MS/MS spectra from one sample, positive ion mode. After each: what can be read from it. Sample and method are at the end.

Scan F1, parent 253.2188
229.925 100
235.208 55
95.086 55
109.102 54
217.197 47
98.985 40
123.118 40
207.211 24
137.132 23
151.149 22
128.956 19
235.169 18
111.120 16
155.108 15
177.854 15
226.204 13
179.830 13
Precursor loses H2O to 235.208, 2 H2O to 217.197. Small ions: 155.108 C9H15O2+, 151.149 C11H19+, 123.118 C9H15+, 109.102 C8H13+, 95.086 C7H11+. Formula: undetermined. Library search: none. RT 187 s.

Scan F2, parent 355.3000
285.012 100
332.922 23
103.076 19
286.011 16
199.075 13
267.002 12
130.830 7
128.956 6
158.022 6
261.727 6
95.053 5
Likely siloxane background ion. Estimated probability 0.95. RT 197 s.

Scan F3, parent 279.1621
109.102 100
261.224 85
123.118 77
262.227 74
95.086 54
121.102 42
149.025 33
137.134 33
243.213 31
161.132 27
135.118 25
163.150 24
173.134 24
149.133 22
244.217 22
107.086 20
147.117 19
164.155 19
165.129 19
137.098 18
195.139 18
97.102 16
Ion formula C16H23O4+; adduct and structure open. A better scan would help confirm this. Estimated probability 0.91. RT 202 s.
Assigned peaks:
  195.139 = C12H19O2+ loss of C4H4O2
  173.134 = C13H17+
  165.129 = C11H17O+
  163.150 = C12H19+
  149.133 = C11H17+
  149.025 = C8H5O3+
  137.134 = C10H17+
  137.098 = C9H13O+
  135.118 = C10H15+
  123.118 = C9H15+
  121.102 = C9H13+
  109.102 = C8H13+
  107.086 = C8H11+
  97.102 = C7H13+
  95.086 = C7H11+

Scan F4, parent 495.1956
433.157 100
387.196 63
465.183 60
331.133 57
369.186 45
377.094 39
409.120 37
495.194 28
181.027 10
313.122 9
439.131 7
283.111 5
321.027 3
Candidate ion formulas, none certain: C21H37O9P2+ (88% of fragment height). The first would be C21H36O9P2 as [M+H]+. Under C21H37O9P2+: peaks explained: 465.183 C20H35O8P2+, 439.131 C17H29O9P2+, 433.157 C19H31O7P2+, 409.120 C16H27O8P2+, 387.196 C19H32O6P+, 377.094 C15H23O7P2+, 369.186 C19H30O5P+, 331.133 C15H24O6P+, 313.122 C15H22O5P+, 283.111 C14H20O4P+, 181.027 C5H10O5P+. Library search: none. RT 204 s.

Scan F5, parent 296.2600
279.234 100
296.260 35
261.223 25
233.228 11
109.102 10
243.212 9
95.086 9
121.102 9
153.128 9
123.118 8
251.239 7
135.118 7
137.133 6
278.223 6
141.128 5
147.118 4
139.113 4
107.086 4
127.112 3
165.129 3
Ion formula probably C18H34NO2+. Estimated probability 0.83. RT 213 s.
Assigned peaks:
  296.260 = precursor
  279.234 = C18H31O2+ loss of NH3
  261.223 = C18H29O+ loss of H2O + NH3
  251.239 = C17H31O+ loss of CH3NO
  243.212 = C18H27+ loss of 2 H2O + NH3
  233.228 = C17H29+ loss of CH5NO2
  153.128 = C10H17O+
  147.118 = C11H15+
  141.128 = C9H17O+
  137.133 = C10H17+
  135.118 = C10H15+
  123.118 = C9H15+
  121.102 = C9H13+
  109.102 = C8H13+
  95.086 = C7H11+

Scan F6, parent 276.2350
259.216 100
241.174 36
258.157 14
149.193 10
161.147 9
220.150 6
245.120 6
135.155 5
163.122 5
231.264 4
Ion formula C18H30NO+; adduct and structure open. A better scan would help confirm this. Some main peaks are unassigned, so the spectrum may be mixed. RT 247 s.

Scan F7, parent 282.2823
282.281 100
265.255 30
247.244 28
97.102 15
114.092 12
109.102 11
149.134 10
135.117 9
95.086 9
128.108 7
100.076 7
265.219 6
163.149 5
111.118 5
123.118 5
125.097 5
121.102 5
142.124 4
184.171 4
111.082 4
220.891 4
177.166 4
Tentatively the lipid FA 18:1 amide (C18H35NO, [M+H]+). Estimated probability 0.60. RT 258 s.
Assigned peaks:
  282.281 = precursor
  265.255 = C18H33O+ loss of NH3
  247.244 = C18H31+ loss of H2O + NH3
  184.171 = C11H22NO+ loss of C7H14
  149.134 = C11H17+
  142.124 = C8H16NO+
  135.117 = C10H15+
  128.108 = C7H14NO+
  125.097 = C8H13O+
  123.118 = C9H15+
  121.102 = C9H13+
  114.092 = C6H12NO+
  111.118 = C8H15+
  111.082 = C7H11O+
  109.102 = C8H13+
  100.076 = C5H10NO+
  97.102 = C7H13+
  95.086 = C7H11+

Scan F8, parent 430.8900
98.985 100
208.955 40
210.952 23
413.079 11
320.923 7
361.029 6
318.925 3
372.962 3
Likely inorganic or metal-containing ion. Estimated probability 0.80. RT 262 s.

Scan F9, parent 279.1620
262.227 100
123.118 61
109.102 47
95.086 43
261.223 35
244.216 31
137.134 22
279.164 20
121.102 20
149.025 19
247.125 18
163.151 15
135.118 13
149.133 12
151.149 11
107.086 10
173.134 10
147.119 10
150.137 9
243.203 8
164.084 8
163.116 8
C16H23O4+; most likely C16H22O4 as [M+H]+. No structure assigned. Likely class: Benzene and substituted derivatives. Estimated probability 0.82. RT 264 s.
Assigned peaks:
  279.164 = precursor
  173.134 = C13H17+
  151.149 = C11H19+
  149.133 = C11H17+
  149.025 = C8H5O3+
  137.134 = C10H17+
  135.118 = C10H15+
  123.118 = C9H15+
  121.102 = C9H13+
  109.102 = C8H13+
  107.086 = C8H11+
  95.086 = C7H11+
Ranked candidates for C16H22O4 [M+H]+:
  Dibutyl phthalate, CCCCOC(=O)c1ccccc1C(=O)OCCCC: 0.14
  Diisobutyl phthalate, CC(C)COC(=O)c1ccccc1C(=O)OCC(C)C: 0.11
  MEHP, CCCCC(CC)COC(=O)c1ccccc1C(=O)O: 0.04
  Octyl hydrogen phthalate, CCCCCCCCOC(=O)c1ccccc1C(=O)O: 0.03
  other: 0.68

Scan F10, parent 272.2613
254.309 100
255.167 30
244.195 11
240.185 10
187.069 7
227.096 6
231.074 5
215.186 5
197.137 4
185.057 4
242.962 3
Ion formula probably C16H34NO2+. A better scan would help confirm this. Some main peaks are unassigned, so the spectrum may be mixed. RT 271 s.

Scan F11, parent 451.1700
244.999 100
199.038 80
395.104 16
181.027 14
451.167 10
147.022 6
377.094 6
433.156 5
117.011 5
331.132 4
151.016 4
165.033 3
Ion formula probably C19H33O8P2+. Estimated probability 0.51. RT 280 s.
Assigned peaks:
  451.167 = precursor
  433.156 = C19H31O7P2+ loss of H2O
  395.104 = C15H25O8P2+ loss of C4H8
  377.094 = C15H23O7P2+ loss of C4H10O
  244.999 = C5H11O7P2+
  181.027 = C5H10O5P+
  147.022 = C5H8O3P+

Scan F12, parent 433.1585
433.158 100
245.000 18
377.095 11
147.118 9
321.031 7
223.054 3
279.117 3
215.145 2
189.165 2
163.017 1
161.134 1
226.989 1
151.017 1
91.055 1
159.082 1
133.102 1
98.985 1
Precursor loses C4H8 to 377.095. Small ions: 161.134 C12H17+, 147.118 C11H15+. Candidate ion formulas, none certain: C19H31O7P2+ (100% of fragment height). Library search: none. RT 292 s.

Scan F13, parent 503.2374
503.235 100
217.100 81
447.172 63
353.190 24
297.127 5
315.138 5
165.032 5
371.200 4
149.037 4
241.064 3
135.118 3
Candidate ion formulas, none certain: C24H41O7P2+ (100% of fragment height). The first would be C24H40O7P2 as [M+H]+. Under C24H41O7P2+: main product ions: 447.172 C20H33O7P2+, 353.190 C19H30O4P+, 297.127 C15H22O4P+, 217.100 C10H18O3P+, 165.032 C5H10O4P+, 149.037 C5H10O3P+. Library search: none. RT 297 s.

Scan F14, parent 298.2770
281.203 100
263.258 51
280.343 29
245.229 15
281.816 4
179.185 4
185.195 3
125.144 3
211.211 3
Ion formula probably C18H36NO2+. Some main peaks are unassigned, so the spectrum may be mixed. RT 314 s.

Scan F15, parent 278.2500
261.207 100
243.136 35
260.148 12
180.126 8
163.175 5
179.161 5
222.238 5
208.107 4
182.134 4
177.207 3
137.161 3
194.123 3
Ion formula C18H32NO+; adduct and structure open. A better scan would help confirm this. RT 365 s.

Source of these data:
Source: Mus musculus
Mass spectrometer: LTQ Orbitrap Velos
Preparation in this study: Lipid extraction from about 2x10^5 dendritic cells; LC-MS in positive ion mode on an LTQ Orbitrap Velos.
Sample metadata: material: dendritic cells; treatment: mock inoculum; method: lipidomics, positive mode, LTQ Orbitrap Velos; time: 12 h
Data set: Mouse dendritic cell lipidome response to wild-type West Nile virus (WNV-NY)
